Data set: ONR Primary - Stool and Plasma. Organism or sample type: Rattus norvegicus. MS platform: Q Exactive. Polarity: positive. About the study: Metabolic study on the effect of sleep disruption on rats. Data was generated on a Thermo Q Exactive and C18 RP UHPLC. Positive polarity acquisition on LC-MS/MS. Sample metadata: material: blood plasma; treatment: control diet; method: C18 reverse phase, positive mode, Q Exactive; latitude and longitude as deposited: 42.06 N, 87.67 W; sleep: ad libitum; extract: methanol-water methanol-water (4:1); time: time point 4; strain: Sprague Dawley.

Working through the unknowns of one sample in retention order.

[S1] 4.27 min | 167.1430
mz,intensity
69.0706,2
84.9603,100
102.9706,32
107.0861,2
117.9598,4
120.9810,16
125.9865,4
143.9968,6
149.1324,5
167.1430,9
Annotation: The ion is C11H19O+. A better scan would help confirm this. Much of the strong signal is not assigned to this ion.

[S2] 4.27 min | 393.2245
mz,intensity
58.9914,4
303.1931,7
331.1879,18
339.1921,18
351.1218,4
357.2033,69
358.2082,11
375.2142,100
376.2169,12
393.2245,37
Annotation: [M+Na]+ of C20H34O6; best candidate, uncertain: TXB2, CCCCCC(O)C=CC1OC(O)CC(O)C1CC=CCCCC(=O)O. Likely class: Fatty Acyls. (p = 0.53).
Peak formulas, by exact mass: 303.1931 C17H28NaO3+ (C3H6O3 lost) | 331.1879 C18H28NaO4+ (C2H6O2 lost) | 375.2142 C20H32NaO5+ (H2O lost) | 393.2245 C20H34NaO6+ precursor
Candidates for C20H34O6 [M+Na]+, with the chance of each: TXB2, CCCCCC(O)C=CC1OC(O)CC(O)C1CC=CCCCC(=O)O, p=0.53 | 6-keto-PGF1a, CCCCCC(O)C=CC1C(O)CC(O)C1CC(=O)CCCCC(=O)O, p=0.08 | none of these, p=0.39

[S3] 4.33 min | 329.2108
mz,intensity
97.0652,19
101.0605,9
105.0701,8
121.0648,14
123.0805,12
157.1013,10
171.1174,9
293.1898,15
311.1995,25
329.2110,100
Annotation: Likely formula C21H28O3 ([M+H]+, ion C21H29O3+). (p = 0.81).
Peak formulas, by exact mass: 97.0652 C6H9O+ | 101.0605 C5H9O2+ | 105.0701 C8H9+ | 121.0648 C8H9O+ | 123.0805 C8H11O+ | 157.1013 C12H13+ (C9H16O3 lost) | 171.1174 C13H15+ (C8H14O3 lost) | 293.1898 C21H25O+ (2 H2O lost) | 329.2110 C21H29O3+ precursor
Candidates for C21H28O3 [M+H]+, with the chance of each: CC(=O)C1CC=C2C3CC=C4CC(=O)CCC4(C)C3CC(O)C21C, p=0.13 | CC(=O)C1=CCC2C3CCC4=CC(=O)CCC4(C)C3C(O)CC12C (in silico), p=0.05 | CC(=O)C1=CCC2(O)C3CCC4=CC(=O)CCC4(C)C3CCC12C, p=0.04 | 11beta,12beta-Epoxypregn-4-ene-3,20-dione, CC(=O)C1CCC2C3CCC4=CC(=O)CCC4(C)C3C3OC3C12C, p=0.03 | none of these, p=0.75
